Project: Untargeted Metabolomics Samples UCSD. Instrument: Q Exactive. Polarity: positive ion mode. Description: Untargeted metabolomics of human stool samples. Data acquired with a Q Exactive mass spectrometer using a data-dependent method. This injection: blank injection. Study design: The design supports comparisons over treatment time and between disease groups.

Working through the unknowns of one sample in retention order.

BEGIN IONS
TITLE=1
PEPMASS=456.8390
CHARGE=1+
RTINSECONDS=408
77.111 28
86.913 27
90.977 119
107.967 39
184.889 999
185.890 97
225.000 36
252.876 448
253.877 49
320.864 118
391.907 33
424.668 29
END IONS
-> Likely inorganic or metal-containing ion.

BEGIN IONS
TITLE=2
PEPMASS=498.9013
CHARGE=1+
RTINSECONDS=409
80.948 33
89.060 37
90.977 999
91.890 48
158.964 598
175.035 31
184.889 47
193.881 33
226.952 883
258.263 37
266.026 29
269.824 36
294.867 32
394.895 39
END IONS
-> Probably not a sample metabolite as such: salt cluster ion, C7H3O10F6Na6+.

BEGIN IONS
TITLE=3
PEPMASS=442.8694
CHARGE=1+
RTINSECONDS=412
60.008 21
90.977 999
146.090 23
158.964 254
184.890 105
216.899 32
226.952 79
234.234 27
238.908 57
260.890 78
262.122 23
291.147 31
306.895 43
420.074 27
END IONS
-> Likely inorganic or metal-containing ion.

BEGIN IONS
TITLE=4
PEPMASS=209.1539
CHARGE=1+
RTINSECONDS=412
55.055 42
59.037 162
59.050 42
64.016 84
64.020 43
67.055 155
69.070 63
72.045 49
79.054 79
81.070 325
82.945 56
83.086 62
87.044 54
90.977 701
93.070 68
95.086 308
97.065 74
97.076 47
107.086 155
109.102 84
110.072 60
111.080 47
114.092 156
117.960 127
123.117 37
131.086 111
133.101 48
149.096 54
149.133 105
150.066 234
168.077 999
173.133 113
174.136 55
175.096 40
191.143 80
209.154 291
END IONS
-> Best ion formula, uncertain: C13H21O2+. Some main peaks are unassigned, so the spectrum may be mixed.

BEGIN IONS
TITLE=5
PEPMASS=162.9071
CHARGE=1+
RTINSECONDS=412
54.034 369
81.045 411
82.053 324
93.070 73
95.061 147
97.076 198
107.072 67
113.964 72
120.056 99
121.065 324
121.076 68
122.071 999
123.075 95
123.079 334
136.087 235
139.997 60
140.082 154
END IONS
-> No confident match or formula.

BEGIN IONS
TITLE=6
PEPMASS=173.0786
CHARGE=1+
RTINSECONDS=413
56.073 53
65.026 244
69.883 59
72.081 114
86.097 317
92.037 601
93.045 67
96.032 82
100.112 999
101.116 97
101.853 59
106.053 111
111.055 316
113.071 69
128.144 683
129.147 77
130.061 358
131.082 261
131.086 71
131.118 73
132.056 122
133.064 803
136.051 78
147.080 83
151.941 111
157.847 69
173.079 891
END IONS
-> Unassigned.

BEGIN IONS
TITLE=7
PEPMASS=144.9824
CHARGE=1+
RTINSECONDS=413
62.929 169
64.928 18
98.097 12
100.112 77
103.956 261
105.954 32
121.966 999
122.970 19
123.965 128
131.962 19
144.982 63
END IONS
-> Likely inorganic or metal-containing ion.

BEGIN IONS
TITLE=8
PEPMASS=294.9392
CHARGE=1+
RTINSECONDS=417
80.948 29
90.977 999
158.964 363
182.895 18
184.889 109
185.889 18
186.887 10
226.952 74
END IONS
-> Likely inorganic or metal-containing ion.

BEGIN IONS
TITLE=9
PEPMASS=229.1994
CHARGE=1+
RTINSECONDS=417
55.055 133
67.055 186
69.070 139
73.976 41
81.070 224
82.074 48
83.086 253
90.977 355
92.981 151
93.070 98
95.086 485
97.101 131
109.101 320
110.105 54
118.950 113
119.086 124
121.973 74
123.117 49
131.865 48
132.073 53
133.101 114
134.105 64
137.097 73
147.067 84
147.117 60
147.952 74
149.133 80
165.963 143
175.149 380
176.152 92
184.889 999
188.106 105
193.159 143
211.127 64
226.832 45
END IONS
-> Composition C13H26NO2+; not identified further. Class: Fatty Acyls. The selected precursor is its M+1 isotope peak.

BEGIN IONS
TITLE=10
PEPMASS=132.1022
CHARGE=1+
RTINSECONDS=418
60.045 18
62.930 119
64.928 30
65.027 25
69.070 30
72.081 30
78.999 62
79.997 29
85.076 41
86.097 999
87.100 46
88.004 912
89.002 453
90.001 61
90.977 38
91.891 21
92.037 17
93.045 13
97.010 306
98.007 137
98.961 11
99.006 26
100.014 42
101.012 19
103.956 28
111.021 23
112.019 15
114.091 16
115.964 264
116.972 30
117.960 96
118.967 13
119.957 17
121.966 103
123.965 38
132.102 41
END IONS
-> Tentatively Leucine, CC(C)CC(N)C(=O)O or a related isomer (C6H13NO2, [M+H]+). Some main peaks are unassigned, so the spectrum may be mixed.

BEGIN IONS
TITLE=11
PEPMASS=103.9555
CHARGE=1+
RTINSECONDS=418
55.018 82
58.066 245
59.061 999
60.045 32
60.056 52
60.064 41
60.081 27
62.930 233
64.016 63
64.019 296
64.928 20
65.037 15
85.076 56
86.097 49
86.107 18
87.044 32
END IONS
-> Unassigned.

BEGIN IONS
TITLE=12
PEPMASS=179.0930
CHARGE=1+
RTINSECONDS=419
59.061 24
68.050 38
69.045 28
73.029 29
82.066 26
95.060 235 C5H7N2+ (C3H4N2O lost)
96.056 53 C4H6N3+ (C4H5NO lost)
97.076 82 C5H9N2+ (C3H2N2O lost)
98.961 50
109.076 26
110.071 91 C5H8N3+ (C3H3NO lost)
111.092 33
111.968 89
112.087 57 C5H10N3+ (C3HNO lost)
113.964 51
116.972 209
120.056 63 C6H6N3+ (C2H5NO lost)
122.072 42 C6H8N3+ (C2H3NO lost)
129.979 24
136.087 131 C7H10N3+ (HNCO lost)
137.083 999 C6H9N4+ (C2H2O lost)
137.108 23
138.067 51 C6H8N3O+ (C2H3N lost)
138.086 57
138.091 30
138.103 107
139.098 109
139.988 130
141.066 28
151.098 28
155.975 25
157.974 31
161.082 42 C8H9N4+ (H2O lost)
162.103 25
163.098 35
179.093 196 C8H11N4O+ (precursor)
END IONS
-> Ion C8H11N4O+, likely [M+H]+ of C8H10N4O; structure open.

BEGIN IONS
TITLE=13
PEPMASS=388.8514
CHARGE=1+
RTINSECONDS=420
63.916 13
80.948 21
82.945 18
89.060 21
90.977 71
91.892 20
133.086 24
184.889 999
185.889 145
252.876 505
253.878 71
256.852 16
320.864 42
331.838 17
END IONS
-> Likely inorganic or metal-containing ion.

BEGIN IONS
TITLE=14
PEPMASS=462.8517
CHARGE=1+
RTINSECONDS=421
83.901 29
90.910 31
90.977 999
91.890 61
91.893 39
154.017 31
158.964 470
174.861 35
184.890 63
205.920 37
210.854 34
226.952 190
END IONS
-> Probably not a sample metabolite as such: salt cluster ion, C4H8O10Cl2Na6K+.

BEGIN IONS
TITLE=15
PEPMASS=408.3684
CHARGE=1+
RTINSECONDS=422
53.932 41
57.070 75 C4H9+
73.918 49
81.019 83 CH5O4+
89.060 995
90.977 243
91.891 123
97.999 49
107.071 72 C4H11O3+
110.890 46
133.086 421
143.900 68
154.829 50
177.113 66
180.049 46
195.123 999 C8H19O5+
196.127 69
266.174 66
304.166 60
378.362 55
397.233 51
END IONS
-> Tentatively 2-[2-[2-(2-tetradecoxyethoxy)ethoxy]ethoxy]ethanol, CCCCCCCCCCCCCCOCCOCCOCCOCCO or a related isomer (C22H46O5, [M+NH4]+). Class: Organooxygen compounds.
Ranked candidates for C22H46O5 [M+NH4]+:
  2-[2-[2-(2-tetradecoxyethoxy)ethoxy]ethoxy]ethanol, CCCCCCCCCCCCCCOCCOCCOCCOCCO: 60%
  not listed: 40%

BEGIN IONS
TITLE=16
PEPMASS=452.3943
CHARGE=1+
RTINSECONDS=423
56.086 53
71.943 53
80.948 130
89.060 999
90.977 273
91.891 74
93.984 52
128.100 62
133.086 727
134.090 65
151.097 114 C6H15O4+
157.123 69 C9H17O2+
158.965 65
177.113 108
184.889 67
200.806 71
210.056 67
226.746 67
239.149 889 C10H23O6+
240.153 78
308.963 65
432.289 64
END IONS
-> [M+NH4]+ of C24H50O6; probably CCCCCCCCCCCCCCOCCOCCOCCOCCOCCO or a near isomer. Class: Organooxygen compounds.
Ranked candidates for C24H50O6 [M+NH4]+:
  CCCCCCCCCCCCCCOCCOCCOCCOCCOCCO: 71%
  not listed: 29%
